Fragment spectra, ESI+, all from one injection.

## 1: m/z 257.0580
strong (>30%): 159.0808 [C11H11O+] 131.0858 [C10H11+]
medium (5-30%): 144.0572 [C10H8O+•] 131.0493 [C9H7O+] 91.0545 [C7H7+] 141.0702 [C11H9+] 117.0700 [C9H9+] 169.0762 129.0699 [C10H9+] 257.0580 [precursor]
weak (<5%): 115.0544
-> Ion formula probably C11H14O5P+. Estimated probability 0.61. tR 166 s.

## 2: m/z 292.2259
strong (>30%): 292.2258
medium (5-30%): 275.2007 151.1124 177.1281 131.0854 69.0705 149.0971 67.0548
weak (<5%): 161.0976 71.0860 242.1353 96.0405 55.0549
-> Low-mass fragments fit 151.1124 C10H15O+, 131.0854 C10H11+, 71.0860 C5H11+, 69.0705 C5H9+, 67.0548 C5H7+, 55.0549 C4H7+. tR 235 s.

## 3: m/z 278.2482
strong (>30%): 261.2217 [C18H29O+] 81.0702 [C6H9+] 95.0857 [C7H11+] 278.2484 [precursor] 243.2112 [C18H27+] 109.1015 [C8H13+] 67.0547 [C5H7+] 123.1170 [C9H15+] 121.1014 [C9H13+] 163.1484 [C12H19+] 135.1172 [C10H15+]
medium (5-30%): 149.1330 [C11H17+] 93.0701 [C7H9+] 107.0857 [C8H11+]
-> A weak lead: FA 18:3 amide, C18H31NO, [M+H]+. Estimated probability 0.50. tR 264 s.

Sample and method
Species: Homo sapiens
MS platform: Q Exactive
Study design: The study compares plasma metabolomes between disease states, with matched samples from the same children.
Extract: methanol-water 4:1
Clinical group: other illness (unspecified)
Method: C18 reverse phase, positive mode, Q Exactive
Material: blood plasma
Study: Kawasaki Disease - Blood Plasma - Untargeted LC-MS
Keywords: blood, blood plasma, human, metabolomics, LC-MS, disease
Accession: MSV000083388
